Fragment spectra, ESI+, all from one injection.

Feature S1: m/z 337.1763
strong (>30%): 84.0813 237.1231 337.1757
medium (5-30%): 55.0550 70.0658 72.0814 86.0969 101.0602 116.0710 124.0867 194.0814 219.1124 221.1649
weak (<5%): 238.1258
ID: Low-mass fragments fit 124.0867 C6H10N3+, 116.0710 C5H10NO2+, 101.0602 C5H9O2+, 86.0969 C5H12N+, 84.0813 C5H10N+, 72.0814 C4H10N+. Ranked ion formulas (unconfirmed): C17H25N2O5+ 0.43. Retention time: 2.5 min.

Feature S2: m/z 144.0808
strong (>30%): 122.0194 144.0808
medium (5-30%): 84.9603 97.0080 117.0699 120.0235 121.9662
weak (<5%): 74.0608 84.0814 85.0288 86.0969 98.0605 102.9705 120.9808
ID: Tentative composition C10H10N+. The call may need more than this one scan. Some main peaks are unassigned, so the spectrum may be mixed. Retention time: 2.5 min.

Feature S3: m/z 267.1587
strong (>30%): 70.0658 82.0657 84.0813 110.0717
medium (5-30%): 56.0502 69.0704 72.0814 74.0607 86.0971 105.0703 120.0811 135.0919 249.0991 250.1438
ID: Low-mass fragments fit 135.0919 C8H11N2+, 120.0811 C8H10N+, 110.0717 C5H8N3+, 105.0703 C8H9+, 86.0971 C5H12N+, 84.0813 C5H10N+, 82.0657 C5H8N+, 74.0607 C3H8NO+, 72.0814 C4H10N+, 70.0658 C4H8N+, 69.0704 C5H9+, 56.0502 C3H6N+. Retention time: 2.5 min.

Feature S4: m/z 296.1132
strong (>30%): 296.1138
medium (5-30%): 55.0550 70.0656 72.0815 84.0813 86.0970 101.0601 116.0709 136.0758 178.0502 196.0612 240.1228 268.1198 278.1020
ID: C14H18NO6+; most likely C14H17NO6 as [M+H]+. No structure assigned. A better scan would help confirm this. Retention time: 2.5 min.
Peak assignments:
- 55.0550 C4H7+
- 70.0656 C4H8N+
- 72.0815 C4H10N+
- 84.0813 C5H10N+
- 86.0970 C5H12N+
- 101.0601 C5H9O2+
- 116.0709 C5H10NO2+
- 136.0758 C8H10NO+
- 178.0502 C9H8NO3+
- 196.0612 C9H10NO4+
- 240.1228 C12H18NO4+ (C2O2 lost)
- 278.1020 C14H16NO5+ (H2O lost)
- 296.1138 C14H18NO6+ precursor

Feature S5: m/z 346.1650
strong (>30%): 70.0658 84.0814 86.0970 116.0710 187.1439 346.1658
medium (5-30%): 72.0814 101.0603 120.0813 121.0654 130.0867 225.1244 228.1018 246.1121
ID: Low-mass fragments fit 130.0867 C6H12NO2+, 121.0654 C8H9O+, 120.0813 C8H10N+, 116.0710 C5H10NO2+, 101.0603 C5H9O2+, 86.0970 C5H12N+, 84.0814 C5H10N+, 72.0814 C4H10N+, 70.0658 C4H8N+. Retention time: 2.5 min.

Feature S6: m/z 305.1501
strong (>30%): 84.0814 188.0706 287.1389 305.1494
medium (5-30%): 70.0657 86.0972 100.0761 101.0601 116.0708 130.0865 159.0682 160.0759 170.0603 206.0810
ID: Ranked ion formulas (unconfirmed): C16H21N2O4+ 0.72. The first would be C16H20N2O4 as [M+H]+. Assuming C16H21N2O4+: assigned ions: 287.1389 C16H19N2O3+, 206.0810 C11H12NO3+, 188.0706 C11H10NO2+, 170.0603 C11H8NO+, 160.0759 C10H10NO+, 130.0865 C6H12NO2+, 116.0708 C5H10NO2+, 101.0601 C5H9O2+, 100.0761 C5H10NO+, 86.0972 C5H12N+, 84.0814 C5H10N+, 70.0657 C4H8N+. Retention time: 2.5 min.

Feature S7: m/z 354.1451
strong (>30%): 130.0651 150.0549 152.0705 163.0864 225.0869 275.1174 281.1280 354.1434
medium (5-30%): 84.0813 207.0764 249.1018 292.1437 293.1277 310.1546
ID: Tentatively Cc1ncc(CO)c(C2NC(C(=O)O)Cc3c2[nH]c2ccccc32)c1O (C19H19N3O4, [M+H]+). Retention time: 2.5 min.
Structure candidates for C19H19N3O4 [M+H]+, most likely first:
- Cc1ncc(CO)c(C2NC(C(=O)O)Cc3c2[nH]c2ccccc32)c1O: 0.52
- other: 0.48
Peak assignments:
- 84.0813 C5H10N+
- 130.0651 C9H8N+
- 150.0549 C8H8NO2+
- 152.0705 C8H10NO2+
- 163.0864 C9H11N2O+
- 207.0764 C10H11N2O3+
- 225.0869 C10H13N2O4+
- 249.1018 C16H13N2O+
- 275.1174 C18H15N2O+ (CH5NO3 lost)
- 281.1280 C17H17N2O2+ (C2H3NO2 lost)
- 310.1546 C18H20N3O2+ (CO2 lost)
- 354.1434 C19H20N3O4+ precursor

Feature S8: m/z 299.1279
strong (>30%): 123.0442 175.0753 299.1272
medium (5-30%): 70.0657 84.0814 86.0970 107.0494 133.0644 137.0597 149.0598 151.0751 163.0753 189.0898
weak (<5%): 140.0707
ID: Low-mass fragments fit 123.0442 C7H7O2+, 107.0494 C7H7O+, 86.0970 C5H12N+, 84.0814 C5H10N+, 70.0657 C4H8N+. Retention time: 2.5 min.

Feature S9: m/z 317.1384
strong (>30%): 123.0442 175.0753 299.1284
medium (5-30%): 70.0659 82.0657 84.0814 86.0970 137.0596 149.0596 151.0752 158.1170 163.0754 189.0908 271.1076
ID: Mass differences fit H2O to 299.1284. Low-mass fragments fit 123.0442 C7H7O2+, 86.0970 C5H12N+, 84.0814 C5H10N+, 82.0657 C5H8N+. Retention time: 2.5 min.

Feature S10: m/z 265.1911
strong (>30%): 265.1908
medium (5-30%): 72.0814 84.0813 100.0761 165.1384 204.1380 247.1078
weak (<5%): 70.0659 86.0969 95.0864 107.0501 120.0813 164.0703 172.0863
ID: Tentative composition C15H25N2O2+. Retention time: 2.5 min.
Peak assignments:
- 70.0659 C4H8N+
- 72.0814 C4H10N+
- 84.0813 C5H10N+
- 86.0969 C5H12N+
- 95.0864 C7H11+
- 100.0761 C5H10NO+
- 107.0501 C7H7O+
- 120.0813 C8H10N+
- 164.0703 C9H10NO2+
- 165.1384 C10H17N2+
- 204.1380 C13H18NO+ (C2H7NO lost)
- 265.1908 C15H25N2O2+ precursor

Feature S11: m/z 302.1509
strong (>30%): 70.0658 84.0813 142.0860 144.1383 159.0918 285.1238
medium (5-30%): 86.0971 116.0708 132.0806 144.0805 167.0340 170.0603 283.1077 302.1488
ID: [M+H]+ of C16H19N3O3; probably trp-pro, NC(Cc1c[nH]c2ccccc12)C(=O)N1CCCC1C(=O)O or a near isomer. Class: Carboxylic acids and derivatives. Retention time: 2.5 min.
Structure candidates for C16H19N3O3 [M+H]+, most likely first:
- trp-pro, NC(Cc1c[nH]c2ccccc12)C(=O)N1CCCC1C(=O)O: 0.88
- other: 0.12
Peak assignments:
- 70.0658 C4H8N+
- 84.0813 C5H10N+
- 86.0971 C5H12N+
- 116.0708 C5H10NO2+
- 132.0806 C9H10N+
- 142.0860 C7H12NO2+
- 144.0805 C10H10N+
- 159.0918 C10H11N2+
- 170.0603 C11H8NO+
- 285.1238 C16H17N2O3+ (NH3 lost)
- 302.1488 C16H20N3O3+ precursor

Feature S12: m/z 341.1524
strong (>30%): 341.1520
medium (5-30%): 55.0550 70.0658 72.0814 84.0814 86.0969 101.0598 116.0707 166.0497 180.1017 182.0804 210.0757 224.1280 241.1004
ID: Low-mass fragments fit 116.0707 C5H10NO2+, 101.0598 C5H9O2+, 86.0969 C5H12N+, 84.0814 C5H10N+, 72.0814 C4H10N+, 70.0658 C4H8N+. Ranked ion formulas (unconfirmed): C16H25N2O4S+ 0.43. Retention time: 2.5 min.

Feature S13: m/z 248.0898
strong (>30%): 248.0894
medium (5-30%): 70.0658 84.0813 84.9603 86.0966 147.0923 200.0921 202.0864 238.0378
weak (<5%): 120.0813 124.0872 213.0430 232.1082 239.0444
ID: Tentative composition C11H15NNaO4+. A better scan would help confirm this. Retention time: 2.5 min.

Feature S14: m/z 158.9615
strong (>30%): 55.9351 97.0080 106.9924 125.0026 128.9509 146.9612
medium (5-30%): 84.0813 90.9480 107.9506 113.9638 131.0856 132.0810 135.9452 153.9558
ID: Likely inorganic or metal-containing ion. Retention time: 2.5 min.

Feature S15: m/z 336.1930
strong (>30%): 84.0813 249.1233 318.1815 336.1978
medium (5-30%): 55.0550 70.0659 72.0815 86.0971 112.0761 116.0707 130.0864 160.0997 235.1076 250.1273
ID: Low-mass fragments fit 130.0864 C6H12NO2+, 116.0707 C5H10NO2+, 112.0761 C6H10NO+, 86.0971 C5H12N+, 84.0813 C5H10N+. Retention time: 2.5 min.

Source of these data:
Species: Rattus norvegicus
Acquired on: Q Exactive
Study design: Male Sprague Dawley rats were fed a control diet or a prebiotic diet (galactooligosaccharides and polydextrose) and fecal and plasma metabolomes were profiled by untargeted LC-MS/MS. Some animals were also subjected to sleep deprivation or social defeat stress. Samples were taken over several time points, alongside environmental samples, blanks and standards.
Time: time point 1
Material: feces
Latitude and longitude as deposited: 42.06 N, 87.67 W
Strain: Sprague Dawley
Treatment: control diet
Extract: methanol-water methanol-water (1:1)
Method: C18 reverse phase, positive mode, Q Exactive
Dataset: ONR Primary - Stool and Plasma
